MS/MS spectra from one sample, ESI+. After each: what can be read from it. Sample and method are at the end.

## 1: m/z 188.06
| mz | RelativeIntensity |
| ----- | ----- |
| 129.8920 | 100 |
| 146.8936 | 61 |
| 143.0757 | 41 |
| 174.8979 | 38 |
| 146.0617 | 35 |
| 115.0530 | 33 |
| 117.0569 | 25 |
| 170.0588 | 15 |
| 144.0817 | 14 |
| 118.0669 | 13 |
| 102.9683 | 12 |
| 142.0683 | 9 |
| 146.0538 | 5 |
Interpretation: Reads as inorganic or metal-containing ion. A better scan would help confirm this. Confidence 0.78. Observed at 397 s.

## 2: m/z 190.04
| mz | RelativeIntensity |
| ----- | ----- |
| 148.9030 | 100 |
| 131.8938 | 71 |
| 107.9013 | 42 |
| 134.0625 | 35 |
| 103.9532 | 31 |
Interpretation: Reads as inorganic or metal-containing ion. A better scan would help confirm this. Confidence 0.78. Observed at 397 s.

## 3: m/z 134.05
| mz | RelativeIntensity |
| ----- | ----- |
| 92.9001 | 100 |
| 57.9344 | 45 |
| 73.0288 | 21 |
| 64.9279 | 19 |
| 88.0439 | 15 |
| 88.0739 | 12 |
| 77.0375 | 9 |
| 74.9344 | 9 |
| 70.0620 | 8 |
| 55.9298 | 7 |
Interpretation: Reads as inorganic or metal-containing ion. A better scan would help confirm this. Confidence 0.78. Observed at 398 s.

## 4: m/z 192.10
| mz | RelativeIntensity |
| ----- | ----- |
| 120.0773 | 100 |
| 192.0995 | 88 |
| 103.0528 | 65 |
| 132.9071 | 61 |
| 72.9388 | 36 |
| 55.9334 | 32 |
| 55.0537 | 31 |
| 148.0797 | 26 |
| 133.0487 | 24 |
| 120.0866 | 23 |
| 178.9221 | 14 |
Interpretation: Reads as inorganic or metal-containing ion. A better scan would help confirm this. Confidence 0.78. The spectrum may be mixed. Observed at 398 s.

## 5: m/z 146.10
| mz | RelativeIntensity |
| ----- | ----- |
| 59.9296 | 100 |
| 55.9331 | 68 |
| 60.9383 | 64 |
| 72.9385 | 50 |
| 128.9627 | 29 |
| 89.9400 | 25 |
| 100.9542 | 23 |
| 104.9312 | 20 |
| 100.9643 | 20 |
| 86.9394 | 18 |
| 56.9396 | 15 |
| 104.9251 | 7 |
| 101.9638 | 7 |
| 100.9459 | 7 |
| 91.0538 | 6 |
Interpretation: Reads as inorganic or metal-containing ion. Confidence 0.80. Observed at 398 s.

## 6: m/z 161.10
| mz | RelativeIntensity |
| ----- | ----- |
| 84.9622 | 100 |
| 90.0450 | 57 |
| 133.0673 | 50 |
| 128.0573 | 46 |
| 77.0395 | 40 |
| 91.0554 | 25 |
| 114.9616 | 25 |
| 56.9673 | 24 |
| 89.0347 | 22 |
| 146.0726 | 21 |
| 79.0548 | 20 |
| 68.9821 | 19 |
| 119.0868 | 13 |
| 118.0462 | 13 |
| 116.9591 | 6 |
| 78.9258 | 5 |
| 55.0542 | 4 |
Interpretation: Reads as inorganic or metal-containing ion. A better scan would help confirm this. Confidence 0.78. Observed at 398 s.

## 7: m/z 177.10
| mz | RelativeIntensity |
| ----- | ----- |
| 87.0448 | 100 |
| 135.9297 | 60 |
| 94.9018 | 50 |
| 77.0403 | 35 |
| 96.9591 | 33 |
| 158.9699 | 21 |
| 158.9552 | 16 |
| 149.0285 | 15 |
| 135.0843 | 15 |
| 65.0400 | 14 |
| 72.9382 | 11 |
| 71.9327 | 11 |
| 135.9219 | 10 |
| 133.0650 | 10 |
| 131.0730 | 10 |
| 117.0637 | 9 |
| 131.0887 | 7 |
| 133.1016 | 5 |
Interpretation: Reads as inorganic or metal-containing ion. A better scan would help confirm this. Confidence 0.78. Observed at 398 s.

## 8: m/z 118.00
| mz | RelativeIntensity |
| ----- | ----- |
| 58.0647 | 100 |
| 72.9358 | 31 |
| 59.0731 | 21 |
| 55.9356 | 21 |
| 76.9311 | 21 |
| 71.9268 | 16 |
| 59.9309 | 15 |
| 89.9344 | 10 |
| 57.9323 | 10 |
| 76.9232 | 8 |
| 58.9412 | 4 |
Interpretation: Reads as inorganic or metal-containing ion. Confidence 0.80. Observed at 398 s.

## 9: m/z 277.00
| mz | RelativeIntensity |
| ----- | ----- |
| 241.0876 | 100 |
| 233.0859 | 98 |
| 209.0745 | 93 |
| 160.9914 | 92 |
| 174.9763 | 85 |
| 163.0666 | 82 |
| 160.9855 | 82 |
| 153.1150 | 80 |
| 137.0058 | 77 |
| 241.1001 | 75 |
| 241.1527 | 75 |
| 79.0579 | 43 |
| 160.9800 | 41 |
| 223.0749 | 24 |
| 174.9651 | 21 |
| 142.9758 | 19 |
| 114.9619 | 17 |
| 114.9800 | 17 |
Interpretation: Reads as inorganic or metal-containing ion. A better scan would help confirm this. Confidence 0.78. Observed at 399 s.

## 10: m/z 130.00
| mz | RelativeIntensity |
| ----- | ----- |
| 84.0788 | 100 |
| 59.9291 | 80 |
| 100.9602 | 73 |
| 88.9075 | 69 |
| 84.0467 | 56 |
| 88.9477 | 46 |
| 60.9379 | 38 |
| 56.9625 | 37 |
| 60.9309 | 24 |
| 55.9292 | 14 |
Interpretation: Reads as inorganic or metal-containing ion. Confidence 0.80. Observed at 399 s.

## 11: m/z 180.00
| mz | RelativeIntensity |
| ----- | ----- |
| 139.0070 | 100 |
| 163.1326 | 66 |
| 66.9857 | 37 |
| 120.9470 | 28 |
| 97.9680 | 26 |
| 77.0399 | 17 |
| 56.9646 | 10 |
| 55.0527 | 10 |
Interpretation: Reads as inorganic or metal-containing ion. A better scan would help confirm this. Confidence 0.78. Observed at 399 s.

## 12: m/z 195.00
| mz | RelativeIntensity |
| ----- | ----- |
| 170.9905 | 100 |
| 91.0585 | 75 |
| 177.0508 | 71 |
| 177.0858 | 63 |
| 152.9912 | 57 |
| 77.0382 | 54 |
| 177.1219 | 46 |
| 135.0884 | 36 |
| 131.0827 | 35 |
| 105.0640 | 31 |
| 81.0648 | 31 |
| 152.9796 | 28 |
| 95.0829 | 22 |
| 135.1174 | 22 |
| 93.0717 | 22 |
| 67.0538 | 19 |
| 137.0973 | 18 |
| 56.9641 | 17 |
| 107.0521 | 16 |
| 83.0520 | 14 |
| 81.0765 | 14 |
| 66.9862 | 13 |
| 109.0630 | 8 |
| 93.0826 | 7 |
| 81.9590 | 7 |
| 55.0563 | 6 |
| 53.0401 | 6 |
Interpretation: No annotation. Observed at 399 s.

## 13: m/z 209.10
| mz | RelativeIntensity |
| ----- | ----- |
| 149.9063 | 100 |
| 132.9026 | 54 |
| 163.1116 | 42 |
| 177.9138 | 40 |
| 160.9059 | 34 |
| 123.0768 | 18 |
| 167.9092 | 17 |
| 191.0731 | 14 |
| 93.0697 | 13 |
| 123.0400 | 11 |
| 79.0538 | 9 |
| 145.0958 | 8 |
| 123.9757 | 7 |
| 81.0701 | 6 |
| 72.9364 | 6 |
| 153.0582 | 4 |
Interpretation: Reads as inorganic or metal-containing ion. A better scan would help confirm this. Confidence 0.78. Observed at 399 s.

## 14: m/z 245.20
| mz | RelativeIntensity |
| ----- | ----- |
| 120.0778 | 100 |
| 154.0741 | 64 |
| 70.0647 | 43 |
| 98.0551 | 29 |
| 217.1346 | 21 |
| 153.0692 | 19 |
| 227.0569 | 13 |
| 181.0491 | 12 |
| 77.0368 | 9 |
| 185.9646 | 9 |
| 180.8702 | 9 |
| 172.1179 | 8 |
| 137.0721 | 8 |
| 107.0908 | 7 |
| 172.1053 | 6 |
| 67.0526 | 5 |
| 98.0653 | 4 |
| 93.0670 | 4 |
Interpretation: Reads as inorganic or metal-containing ion. A better scan would help confirm this. Confidence 0.78. Observed at 399 s.

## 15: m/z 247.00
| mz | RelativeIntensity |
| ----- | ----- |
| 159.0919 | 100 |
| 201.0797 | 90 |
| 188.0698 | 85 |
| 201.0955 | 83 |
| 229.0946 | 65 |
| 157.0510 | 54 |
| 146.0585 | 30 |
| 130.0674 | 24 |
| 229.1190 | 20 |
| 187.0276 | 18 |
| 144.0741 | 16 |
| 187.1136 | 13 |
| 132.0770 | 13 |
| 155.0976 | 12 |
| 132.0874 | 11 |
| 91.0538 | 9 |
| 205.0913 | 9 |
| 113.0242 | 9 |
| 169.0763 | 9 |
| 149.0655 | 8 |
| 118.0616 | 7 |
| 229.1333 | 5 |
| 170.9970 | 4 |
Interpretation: By mass alone: 91.0538 C7H7+. Observed at 399 s.

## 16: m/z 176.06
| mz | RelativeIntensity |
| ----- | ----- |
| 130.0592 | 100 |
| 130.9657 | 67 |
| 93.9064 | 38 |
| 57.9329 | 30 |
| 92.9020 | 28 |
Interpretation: Reads as inorganic or metal-containing ion. A better scan would help confirm this. Confidence 0.78. Observed at 399 s.

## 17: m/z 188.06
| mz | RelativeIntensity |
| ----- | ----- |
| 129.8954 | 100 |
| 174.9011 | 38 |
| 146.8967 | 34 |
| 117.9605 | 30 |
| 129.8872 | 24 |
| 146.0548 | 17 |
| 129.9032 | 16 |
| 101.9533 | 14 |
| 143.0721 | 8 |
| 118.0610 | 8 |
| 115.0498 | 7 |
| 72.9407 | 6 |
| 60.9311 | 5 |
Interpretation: Reads as inorganic or metal-containing ion. A better scan would help confirm this. Confidence 0.78. Observed at 400 s.

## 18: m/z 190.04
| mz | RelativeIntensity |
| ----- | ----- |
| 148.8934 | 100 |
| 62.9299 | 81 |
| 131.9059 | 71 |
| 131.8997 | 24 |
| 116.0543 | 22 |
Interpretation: Reads as inorganic or metal-containing ion. A better scan would help confirm this. Confidence 0.78. Observed at 400 s.

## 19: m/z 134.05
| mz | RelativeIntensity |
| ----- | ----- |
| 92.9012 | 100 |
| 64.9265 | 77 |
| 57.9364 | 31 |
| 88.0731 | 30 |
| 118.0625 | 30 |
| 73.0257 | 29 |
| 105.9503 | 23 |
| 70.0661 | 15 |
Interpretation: Reads as inorganic or metal-containing ion. Confidence 0.80. Observed at 400 s.

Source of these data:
Species: Mus musculus
MS platform: ABI Sciex 5600 TripleTOF
Genotype: wild type
Material: serum
Treatment: untreated control
Sample: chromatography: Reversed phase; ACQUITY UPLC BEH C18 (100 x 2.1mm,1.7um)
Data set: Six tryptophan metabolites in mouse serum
